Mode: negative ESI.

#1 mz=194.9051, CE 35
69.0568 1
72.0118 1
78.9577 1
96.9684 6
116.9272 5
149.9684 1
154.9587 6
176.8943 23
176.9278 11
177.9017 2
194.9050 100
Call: Likely inorganic or metal-containing ion. Retention 13.7 min.

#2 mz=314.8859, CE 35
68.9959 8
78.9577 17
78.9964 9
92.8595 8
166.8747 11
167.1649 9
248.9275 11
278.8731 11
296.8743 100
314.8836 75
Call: Likely inorganic or metal-containing ion. Retention 13.7 min.

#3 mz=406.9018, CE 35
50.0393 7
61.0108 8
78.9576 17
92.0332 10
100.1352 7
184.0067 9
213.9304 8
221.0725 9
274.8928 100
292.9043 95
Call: Likely inorganic or metal-containing ion. A better scan would help confirm this. Retention 13.8 min.

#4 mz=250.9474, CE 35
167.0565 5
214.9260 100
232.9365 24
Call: Likely inorganic or metal-containing ion. Retention 13.9 min.

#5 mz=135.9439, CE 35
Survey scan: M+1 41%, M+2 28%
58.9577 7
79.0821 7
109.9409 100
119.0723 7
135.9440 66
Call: Likely inorganic or metal-containing ion. Retention 13.9 min.

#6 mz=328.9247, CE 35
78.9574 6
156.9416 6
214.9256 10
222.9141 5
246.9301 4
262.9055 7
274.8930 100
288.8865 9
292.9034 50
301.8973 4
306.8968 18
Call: Likely inorganic or metal-containing ion. Retention 13.9 min.

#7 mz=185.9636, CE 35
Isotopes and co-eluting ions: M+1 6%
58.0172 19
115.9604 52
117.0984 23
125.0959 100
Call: Likely inorganic or metal-containing ion. A better scan would help confirm this. Retention 14.0 min.

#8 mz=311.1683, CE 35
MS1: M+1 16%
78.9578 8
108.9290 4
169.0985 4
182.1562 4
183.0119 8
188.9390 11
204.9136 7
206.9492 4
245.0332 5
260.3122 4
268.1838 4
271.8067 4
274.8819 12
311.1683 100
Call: Ion formula C17H27O3S-; adduct and structure open. A better scan would help confirm this. Retention 14.0 min.

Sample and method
Organism: Mus musculus
Acquired on: Thermo Q Exactive Orbitrap
Treatment: 13C-glucose infusion of dam for 3 hours
Material: fetal heart
Time: embryonic day 15
Health: diabetic pregnancy (hyperglycemic)
Genotype: Akita diabetic dam
Dataset: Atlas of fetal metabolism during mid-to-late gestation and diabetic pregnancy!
